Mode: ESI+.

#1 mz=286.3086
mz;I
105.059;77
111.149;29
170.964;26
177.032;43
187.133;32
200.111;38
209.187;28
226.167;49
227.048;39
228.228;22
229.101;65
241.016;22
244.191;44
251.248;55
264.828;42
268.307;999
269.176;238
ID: Best ion formula, uncertain: C18H40NO+. Much of the strong signal is not assigned to this ion. RT = 1812 s

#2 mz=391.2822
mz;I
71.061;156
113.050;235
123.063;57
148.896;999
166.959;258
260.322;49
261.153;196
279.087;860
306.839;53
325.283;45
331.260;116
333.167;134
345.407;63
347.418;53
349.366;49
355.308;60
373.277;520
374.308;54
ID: Best ion formula, uncertain: C24H39O4+. Much of the strong signal is not assigned to this ion. RT = 1765 s

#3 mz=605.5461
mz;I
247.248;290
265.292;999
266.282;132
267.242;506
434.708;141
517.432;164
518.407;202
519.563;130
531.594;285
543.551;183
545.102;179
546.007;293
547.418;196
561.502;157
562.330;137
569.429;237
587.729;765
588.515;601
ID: The ion is C39H73O4+. This scan alone may not settle the call. RT = 1782 s

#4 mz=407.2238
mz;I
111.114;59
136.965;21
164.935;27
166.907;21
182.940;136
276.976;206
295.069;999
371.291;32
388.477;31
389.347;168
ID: The ion is C20H39O4S2+. This scan alone may not settle the call. Much of the strong signal is not assigned to this ion. RT = 1878 s

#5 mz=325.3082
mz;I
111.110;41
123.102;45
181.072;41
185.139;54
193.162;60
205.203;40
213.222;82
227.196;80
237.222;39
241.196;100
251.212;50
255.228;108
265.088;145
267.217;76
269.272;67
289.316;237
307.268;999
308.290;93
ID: Best ion formula, uncertain: C21H41O2+. This scan alone may not settle the call. Much of the strong signal is not assigned to this ion. RT = 1826 s

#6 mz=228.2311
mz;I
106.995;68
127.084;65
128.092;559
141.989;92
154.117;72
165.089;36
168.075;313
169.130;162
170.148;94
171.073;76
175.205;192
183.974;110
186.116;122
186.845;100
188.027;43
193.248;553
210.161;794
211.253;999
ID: Best ion formula, uncertain: C14H30NO+. This scan alone may not settle the call. Much of the strong signal is not assigned to this ion. RT = 1781 s

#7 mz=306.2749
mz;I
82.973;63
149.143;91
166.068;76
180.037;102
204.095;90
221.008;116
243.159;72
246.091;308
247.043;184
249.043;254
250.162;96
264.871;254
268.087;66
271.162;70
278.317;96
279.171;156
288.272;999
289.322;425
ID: Best ion formula, uncertain: C18H37NNaO+. This ion alone may not settle the call. Much of the strong signal is not assigned to this ion. RT = 1843 s

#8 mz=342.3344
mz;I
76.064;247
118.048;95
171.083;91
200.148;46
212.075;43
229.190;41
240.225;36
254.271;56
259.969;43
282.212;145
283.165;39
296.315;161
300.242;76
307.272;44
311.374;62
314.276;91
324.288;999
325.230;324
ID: The ion is C21H44NO2+. This scan alone may not settle the call. Much of the strong signal is not assigned to this ion. RT = 1828 s

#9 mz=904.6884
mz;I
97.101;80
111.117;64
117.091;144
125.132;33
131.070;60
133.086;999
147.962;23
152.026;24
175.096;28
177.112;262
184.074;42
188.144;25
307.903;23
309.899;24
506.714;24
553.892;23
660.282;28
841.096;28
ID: Tentatively CCCCCCCCCCCCCCCCCCOCCOCCOCCOCCOCCOCCOCCOCCOCCOCCOCCOCCOCCOCCO or a related isomer (C46H94O15, [M+NH4]+). RT = 1816 s.
Candidates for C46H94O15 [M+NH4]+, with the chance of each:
- CCCCCCCCCCCCCCCCCCOCCOCCOCCOCCOCCOCCOCCOCCOCCOCCOCCOCCOCCOCCO, p=59%
- not listed, p=41%
Peak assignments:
- 177.112 C8H17O4+
- 133.086 C6H13O3+
- 131.070 C6H11O3+
- 117.091 C6H13O2+
- 111.117 C8H15+
- 97.101 C7H13+

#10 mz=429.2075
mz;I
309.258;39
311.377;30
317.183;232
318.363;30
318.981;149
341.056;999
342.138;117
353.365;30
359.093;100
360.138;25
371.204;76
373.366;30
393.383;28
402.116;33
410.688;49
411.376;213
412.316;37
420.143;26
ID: The ion is C20H38NaO4S2+. This ion alone may not settle the call. RT = 1863 s

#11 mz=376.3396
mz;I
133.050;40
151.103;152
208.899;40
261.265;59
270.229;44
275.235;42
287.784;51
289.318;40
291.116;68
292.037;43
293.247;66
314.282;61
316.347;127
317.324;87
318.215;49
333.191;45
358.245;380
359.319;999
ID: Best ion formula, uncertain: C21H46NO4+. This scan alone may not settle the call. Much of the strong signal is not assigned to this ion. RT = 1855 s

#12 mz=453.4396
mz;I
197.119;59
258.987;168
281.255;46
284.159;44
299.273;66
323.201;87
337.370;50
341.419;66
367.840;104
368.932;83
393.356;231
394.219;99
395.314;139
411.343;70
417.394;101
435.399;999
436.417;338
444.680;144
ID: Best ion formula, uncertain: C28H57N2O2+. This scan alone may not settle the call. Much of the strong signal is not assigned to this ion. RT = 1802 s

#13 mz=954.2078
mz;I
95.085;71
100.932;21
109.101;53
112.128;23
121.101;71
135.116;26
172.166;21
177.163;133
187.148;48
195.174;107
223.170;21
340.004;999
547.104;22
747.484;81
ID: Fragments with one fitting formula: 121.101 C9H13+, 109.101 C8H13+, 95.085 C7H11+. Formula: undetermined. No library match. RT = 1770 s

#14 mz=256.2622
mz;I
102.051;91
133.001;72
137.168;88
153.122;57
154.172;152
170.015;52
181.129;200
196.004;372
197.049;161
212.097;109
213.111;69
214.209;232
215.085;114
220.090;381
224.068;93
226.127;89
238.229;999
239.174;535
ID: Best ion formula, uncertain: C16H34NO+. Much of the strong signal is not assigned to this ion. RT = 1800 s

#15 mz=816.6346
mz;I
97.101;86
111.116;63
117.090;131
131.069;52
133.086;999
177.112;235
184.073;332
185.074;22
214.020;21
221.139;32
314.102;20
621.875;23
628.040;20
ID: Fragments with one fitting formula: 133.086 C6H13O3+, 111.116 C8H15+, 97.101 C7H13+. Possible markers: 133.086 (polyethylene glycol unit). Formula: undetermined. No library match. RT = 1868 s

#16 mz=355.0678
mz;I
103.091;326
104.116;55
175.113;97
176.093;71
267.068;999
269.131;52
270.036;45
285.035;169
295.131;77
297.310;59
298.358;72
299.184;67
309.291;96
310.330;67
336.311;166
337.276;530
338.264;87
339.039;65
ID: Likely siloxane background ion. This scan alone may not settle the call. RT = 1837 s

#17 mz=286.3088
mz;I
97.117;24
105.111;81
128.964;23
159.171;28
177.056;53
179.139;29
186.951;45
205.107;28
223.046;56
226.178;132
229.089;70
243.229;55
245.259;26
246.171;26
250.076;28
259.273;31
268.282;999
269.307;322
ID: Best ion formula, uncertain: C18H40NO+. Much of the strong signal is not assigned to this ion. RT = 1749 s

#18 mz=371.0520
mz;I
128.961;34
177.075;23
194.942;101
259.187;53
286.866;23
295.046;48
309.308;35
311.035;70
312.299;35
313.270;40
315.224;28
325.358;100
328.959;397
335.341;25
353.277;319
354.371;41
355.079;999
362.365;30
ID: Likely metal adduct ion. This scan alone may not settle the call. RT = 1827 s

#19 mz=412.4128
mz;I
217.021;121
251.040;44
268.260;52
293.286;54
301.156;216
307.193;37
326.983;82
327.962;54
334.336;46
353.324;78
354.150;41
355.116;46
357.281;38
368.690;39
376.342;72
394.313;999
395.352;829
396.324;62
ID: Best ion formula, uncertain: C26H54NO2+. This scan alone may not settle the call. Much of the strong signal is not assigned to this ion. RT = 1794 s

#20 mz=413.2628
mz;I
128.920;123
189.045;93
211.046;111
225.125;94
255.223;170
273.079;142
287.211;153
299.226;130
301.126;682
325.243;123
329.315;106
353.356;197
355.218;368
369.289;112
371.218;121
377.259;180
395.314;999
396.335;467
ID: Best ion formula, uncertain: C24H38NaO4+. This scan alone may not settle the call. RT = 1879 s

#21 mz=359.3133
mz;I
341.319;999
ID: The ion is C21H43O4+. This scan alone may not settle the call. Much of the strong signal is not assigned to this ion. RT = 1851 s

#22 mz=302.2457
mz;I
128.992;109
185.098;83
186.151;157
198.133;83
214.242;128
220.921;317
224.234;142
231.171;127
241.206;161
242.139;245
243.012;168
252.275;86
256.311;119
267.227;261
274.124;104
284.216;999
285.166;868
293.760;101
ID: Best ion formula, uncertain: C20H32NO+. RT = 1821 s

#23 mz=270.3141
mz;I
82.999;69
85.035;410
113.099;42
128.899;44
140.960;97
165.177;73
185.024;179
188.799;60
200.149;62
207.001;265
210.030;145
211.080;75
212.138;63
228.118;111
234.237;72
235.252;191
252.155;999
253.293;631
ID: Best ion formula, uncertain: C18H40N+. Much of the strong signal is not assigned to this ion. RT = 1763 s

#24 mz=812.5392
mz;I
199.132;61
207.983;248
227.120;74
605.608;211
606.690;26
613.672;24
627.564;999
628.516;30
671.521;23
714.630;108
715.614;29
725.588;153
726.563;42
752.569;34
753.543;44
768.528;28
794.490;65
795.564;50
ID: Best ion formula, uncertain: C44H79NO10P+. RT = 1767 s.
Peak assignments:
- 753.543 C43H78O8P+ loss of CHNO2
- 199.132 C11H19O3+

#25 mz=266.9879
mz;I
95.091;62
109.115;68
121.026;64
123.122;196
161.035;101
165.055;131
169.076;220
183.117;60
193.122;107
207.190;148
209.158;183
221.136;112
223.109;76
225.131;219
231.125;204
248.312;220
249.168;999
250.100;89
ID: Likely inorganic or metal-containing ion. This scan alone may not settle the call. RT = 1784 s

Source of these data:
Species: Homo sapiens
MS platform: LTQ Orbitrap Velos
Preparation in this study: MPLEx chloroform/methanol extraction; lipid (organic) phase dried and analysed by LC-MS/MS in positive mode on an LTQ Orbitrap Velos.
Method: lipidomics, positive mode
Treatment: MERS-CoV delta35 mutant infection
Material: Calu-3 2B4 cells
Time: 0 hours
Study: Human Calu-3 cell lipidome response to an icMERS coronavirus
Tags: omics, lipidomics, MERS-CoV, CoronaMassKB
